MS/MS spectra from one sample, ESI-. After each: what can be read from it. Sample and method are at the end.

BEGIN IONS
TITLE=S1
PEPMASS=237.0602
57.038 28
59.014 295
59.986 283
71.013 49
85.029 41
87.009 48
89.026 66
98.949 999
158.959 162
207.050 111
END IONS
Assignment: Fragments with one fitting formula: 59.014 C2H3O2-. No confident formula. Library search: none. The spectrum may be mixed. RT = 332 s CE 30.

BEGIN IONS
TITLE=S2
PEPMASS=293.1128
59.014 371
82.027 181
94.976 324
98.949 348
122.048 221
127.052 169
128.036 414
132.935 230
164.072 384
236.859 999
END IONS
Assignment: Composition C14H17N2O5-; not identified further. Much of the strong signal is not assigned to this ion. The spectrum may be mixed. RT = 331 s CE 30.

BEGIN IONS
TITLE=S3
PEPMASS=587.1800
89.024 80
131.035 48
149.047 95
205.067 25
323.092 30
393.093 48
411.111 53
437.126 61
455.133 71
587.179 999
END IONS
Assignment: Fragments with one fitting formula: 89.024 C3H5O3-. Commonly read as 89.024 (lactate), though other structures fit. No confident formula. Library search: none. RT = 331 s CE 30.

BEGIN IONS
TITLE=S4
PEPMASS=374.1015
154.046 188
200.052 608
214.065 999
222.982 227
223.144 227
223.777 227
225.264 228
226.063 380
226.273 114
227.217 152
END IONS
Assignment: Candidate ion formulas, none certain: C14H20N3O7S-, score 0.14. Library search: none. RT = 334 s CE 30.

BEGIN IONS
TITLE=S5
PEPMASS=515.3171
145.095 19
186.128 22 C13H16N-
471.202 35
471.292 126 C21H39N6O6- (loss of C2H4O)
485.311 36 C22H41N6O6- (loss of CH2O)
497.325 22
515.318 999 C23H43N6O7- precursor
END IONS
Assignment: Best ion formula, uncertain: C23H43N6O7-. Confidence 0.61. RT = 335 s CE 30.

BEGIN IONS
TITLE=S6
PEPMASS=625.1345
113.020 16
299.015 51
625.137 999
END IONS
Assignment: Best ion formula, uncertain: C27H29O17-. This scan alone may not settle the call. RT = 331 s CE 30.

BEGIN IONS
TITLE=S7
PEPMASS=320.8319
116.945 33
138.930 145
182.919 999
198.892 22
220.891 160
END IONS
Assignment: Reads as inorganic or metal-containing ion. Confidence 0.80. RT = 332 s CE 30.

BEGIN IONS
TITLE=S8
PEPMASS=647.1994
587.182 999 C22H35O18- (loss of C2H4O2)
END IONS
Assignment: Ion C24H39O20-, likely [M+CH3COO]- of C22H36O18; structure open. Class: Organooxygen compounds. This ion alone may not settle the call. Confidence 0.76. RT = 331 s CE 30.

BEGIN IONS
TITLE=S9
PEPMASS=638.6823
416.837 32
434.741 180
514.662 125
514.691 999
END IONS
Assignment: Reads as inorganic or metal-containing ion. This scan alone may not settle the call. Confidence 0.78. RT = 329 s CE 30.

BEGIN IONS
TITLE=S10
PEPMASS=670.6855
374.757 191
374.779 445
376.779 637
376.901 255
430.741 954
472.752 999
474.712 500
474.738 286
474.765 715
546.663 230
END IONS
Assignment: Reads as inorganic or metal-containing ion. This scan alone may not settle the call. Confidence 0.78. RT = 329 s CE 30.

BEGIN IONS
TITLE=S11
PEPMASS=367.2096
59.017 182
206.046 408 C10H8NO4- (loss of C6H19N5)
210.126 343
252.143 376
367.208 999 C16H27N6O4- precursor
END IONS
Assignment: Best ion formula, uncertain: C16H27N6O4-. Confidence 0.70. RT = 335 s CE 30.
Chance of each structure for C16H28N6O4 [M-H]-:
  Pro-Arg-Pro, N=C(N)NCCCC(NC(=O)C1CCCN1)C(=O)N1CCCC1C(=O)O: 0.16
  H-arg-pro-pro-oh sulfate salt, NC(N)=NCCCC(N)C(=O)N1CCCC1C(=O)N1CCCC1C(=O)O: 0.08
  none of these: 0.76

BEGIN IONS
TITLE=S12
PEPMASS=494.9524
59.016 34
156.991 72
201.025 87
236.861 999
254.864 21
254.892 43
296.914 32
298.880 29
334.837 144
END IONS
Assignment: Reads as inorganic or metal-containing ion. Confidence 0.80. The spectrum may be mixed. RT = 329 s CE 30.

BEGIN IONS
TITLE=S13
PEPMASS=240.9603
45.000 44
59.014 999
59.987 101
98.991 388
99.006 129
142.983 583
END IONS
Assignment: Mass differences fit H3PO4 to 142.983. No confident formula. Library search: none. The spectrum may be mixed. RT = 330 s CE 30.

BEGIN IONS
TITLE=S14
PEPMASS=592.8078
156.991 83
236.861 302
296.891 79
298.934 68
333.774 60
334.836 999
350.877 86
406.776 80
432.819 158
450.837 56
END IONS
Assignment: Reads as inorganic or metal-containing ion. Confidence 0.80. RT = 329 s CE 30.

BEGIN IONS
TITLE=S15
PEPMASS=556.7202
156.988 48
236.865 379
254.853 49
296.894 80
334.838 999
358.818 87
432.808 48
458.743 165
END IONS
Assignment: Reads as inorganic or metal-containing ion. Confidence 0.80. RT = 331 s CE 30.

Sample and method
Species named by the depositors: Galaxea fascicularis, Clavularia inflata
Mass spectrometer: ABI Sciex 6600 TripleTOF
This injection: material: whole coral holobiont; treatment: control (27 °C); method: HILIC, negative mode; time: 72 h; chromatography: HILIC; ACQUITY UPLC BEH Amide (100 x 2.1mm,1.7um)
Data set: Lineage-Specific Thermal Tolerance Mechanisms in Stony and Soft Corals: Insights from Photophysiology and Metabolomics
